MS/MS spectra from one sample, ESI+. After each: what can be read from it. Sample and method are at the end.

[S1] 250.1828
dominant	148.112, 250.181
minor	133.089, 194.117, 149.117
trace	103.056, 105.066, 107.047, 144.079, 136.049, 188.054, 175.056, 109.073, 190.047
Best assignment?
Tentative composition C15H24NO2+. It comes off at 3.9 min.

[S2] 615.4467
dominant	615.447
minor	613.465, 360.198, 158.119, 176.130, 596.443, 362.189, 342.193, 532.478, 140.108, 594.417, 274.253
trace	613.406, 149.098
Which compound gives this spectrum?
Reads as siloxane background ion. A better scan would help confirm this. It comes off at 11.0 min.

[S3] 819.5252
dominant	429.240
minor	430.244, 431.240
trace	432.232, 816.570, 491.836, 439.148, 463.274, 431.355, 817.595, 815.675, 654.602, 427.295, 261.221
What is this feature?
Ion C44H76NaO12+, likely [M+Na]+ of C44H76O12; structure open. A better scan would help confirm this. It comes off at 11.4 min.

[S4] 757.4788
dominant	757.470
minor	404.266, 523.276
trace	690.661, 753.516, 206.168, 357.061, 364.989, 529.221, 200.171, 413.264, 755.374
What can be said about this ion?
Tentative composition C38H70NaO13+. This ion alone may not settle the call. It comes off at 6.7 min.

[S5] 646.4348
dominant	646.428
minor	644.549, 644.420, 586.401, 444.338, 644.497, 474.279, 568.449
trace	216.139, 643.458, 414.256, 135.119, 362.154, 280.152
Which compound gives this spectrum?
Tentative composition C35H61NNaO8+. A better scan would help confirm this. It comes off at 11.3 min.

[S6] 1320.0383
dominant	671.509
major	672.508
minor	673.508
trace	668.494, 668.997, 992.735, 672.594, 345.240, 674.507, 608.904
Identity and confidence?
Tentative composition C72H144NaO18+. This ion alone may not settle the call. Much of the strong signal is not assigned to this ion. It comes off at 9.2 min.

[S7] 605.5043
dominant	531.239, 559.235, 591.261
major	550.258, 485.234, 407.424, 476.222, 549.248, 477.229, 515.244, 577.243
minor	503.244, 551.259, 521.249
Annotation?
Tentative composition C34H69O8+. A better scan would help confirm this. Much of the strong signal is not assigned to this ion. It comes off at 9.8 min.

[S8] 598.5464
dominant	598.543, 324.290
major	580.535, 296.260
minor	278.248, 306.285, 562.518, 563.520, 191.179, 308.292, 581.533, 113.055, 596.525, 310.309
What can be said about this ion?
Precursor loses H2O to 580.535. Tentative composition C36H72NO5+. It comes off at 12.8 min.

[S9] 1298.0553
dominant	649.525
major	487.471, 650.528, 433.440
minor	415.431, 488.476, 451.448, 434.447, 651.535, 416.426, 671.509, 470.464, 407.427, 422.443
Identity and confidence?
Tentative composition C72H145O18+. This ion alone may not settle the call. Much of the strong signal is not assigned to this ion. It comes off at 9.2 min.

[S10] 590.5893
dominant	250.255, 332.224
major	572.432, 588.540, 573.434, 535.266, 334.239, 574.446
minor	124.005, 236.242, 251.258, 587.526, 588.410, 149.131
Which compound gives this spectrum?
A weak lead: Cer 39:1;O2, C39H77NO3, [M+H-H2O]+. Much of the strong signal is not assigned to this ion. It comes off at 12.4 min.

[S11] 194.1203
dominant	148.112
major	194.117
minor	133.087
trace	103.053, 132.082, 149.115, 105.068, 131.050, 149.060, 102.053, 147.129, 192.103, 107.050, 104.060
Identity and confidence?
Ion C11H16NO2+, likely [M+H]+ of C11H15NO2; structure open. It comes off at 1.0 min.

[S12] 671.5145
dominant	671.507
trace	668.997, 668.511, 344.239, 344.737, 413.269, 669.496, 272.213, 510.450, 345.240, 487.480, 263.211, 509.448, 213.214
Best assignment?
Tentative composition C36H72NaO9+. This ion alone may not settle the call. It comes off at 9.1 min.

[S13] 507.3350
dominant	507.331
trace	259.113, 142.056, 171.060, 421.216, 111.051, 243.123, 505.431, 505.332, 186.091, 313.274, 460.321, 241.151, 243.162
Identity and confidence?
Tentative composition C29H47O7+. A better scan would help confirm this. It comes off at 7.5 min.

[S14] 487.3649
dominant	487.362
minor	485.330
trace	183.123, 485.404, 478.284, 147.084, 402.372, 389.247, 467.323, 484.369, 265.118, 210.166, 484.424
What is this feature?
Tentative composition C25H52NaO7+. This ion alone may not settle the call. It comes off at 8.8 min.

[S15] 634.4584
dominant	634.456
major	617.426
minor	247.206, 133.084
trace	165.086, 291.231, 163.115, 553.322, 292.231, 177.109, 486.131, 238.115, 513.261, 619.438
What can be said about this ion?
Tentatively Nonoxynol-9, CCCCCCCCCc1ccc(OCCOCCOCCOCCOCCOCCOCCOCCOCCO)cc1 (C33H60O10, [M+NH4]+). It comes off at 7.4 min.

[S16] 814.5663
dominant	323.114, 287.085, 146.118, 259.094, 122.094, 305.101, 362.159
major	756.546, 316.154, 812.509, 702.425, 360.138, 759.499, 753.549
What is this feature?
Tentative composition C44H80NO12+. This ion alone may not settle the call. It comes off at 12.5 min.

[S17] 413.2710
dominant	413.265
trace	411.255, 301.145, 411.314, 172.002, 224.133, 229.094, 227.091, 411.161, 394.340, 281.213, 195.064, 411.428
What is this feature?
Tentative composition C24H38NaO4+. This ion alone may not settle the call. It comes off at 10.2 min.

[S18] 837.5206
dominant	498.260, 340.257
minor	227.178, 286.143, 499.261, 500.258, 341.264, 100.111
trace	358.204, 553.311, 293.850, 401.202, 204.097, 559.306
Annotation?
[M+H]+ of C45H68N6O9; probably Dolastatin 15, COC1=CC(=O)N(C(=O)C(OC(=O)C2CCCN2C(=O)C2CCCN2C(=O)C(C(C)C)N(C)C(=O)C(NC(=O)C(C(C)C)N(C)C)C(C)C)C(C)C)C1Cc1ccccc1 or a near isomer. It comes off at 4.5 min.
Candidates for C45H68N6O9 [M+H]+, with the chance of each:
- Dolastatin 15, COC1=CC(=O)N(C(=O)C(OC(=O)C2CCCN2C(=O)C2CCCN2C(=O)C(C(C)C)N(C)C(=O)C(NC(=O)C(C(C)C)N(C)C)C(C)C)C(C)C)C1Cc1ccccc1 (70%)
- something else (30%)

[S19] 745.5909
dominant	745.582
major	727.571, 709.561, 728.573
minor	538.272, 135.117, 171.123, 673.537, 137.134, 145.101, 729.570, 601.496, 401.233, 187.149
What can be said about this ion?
Ion C42H81O10+, likely [M+H]+ of C42H80O10; structure open. A better scan would help confirm this. It comes off at 4.4 min.

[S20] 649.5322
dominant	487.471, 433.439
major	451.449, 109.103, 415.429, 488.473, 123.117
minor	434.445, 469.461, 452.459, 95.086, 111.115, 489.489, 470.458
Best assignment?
Ion C36H73O9+, likely [M+H]+ of C36H72O9; structure open. Class: Fatty Acyls. It comes off at 9.1 min.
Candidates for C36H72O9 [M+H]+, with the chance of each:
- 1-(O-glucopyranosyl)-(1,3R,27S,29R)-triacontanetetrol, CC(O)CC(O)CCCCCCCCCCCCCCCCCCCCCCCC(O)CCOC1OC(CO)C(O)C(O)C1O (44%)
- something else (56%)

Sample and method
Source: Cyanobacteria
Instrument: maXis
Preparation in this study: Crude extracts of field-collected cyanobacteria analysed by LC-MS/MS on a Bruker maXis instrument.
Sample metadata: material: field-collected marine cyanobacteria crude extract; method: maXis LC-MS/MS
Dataset: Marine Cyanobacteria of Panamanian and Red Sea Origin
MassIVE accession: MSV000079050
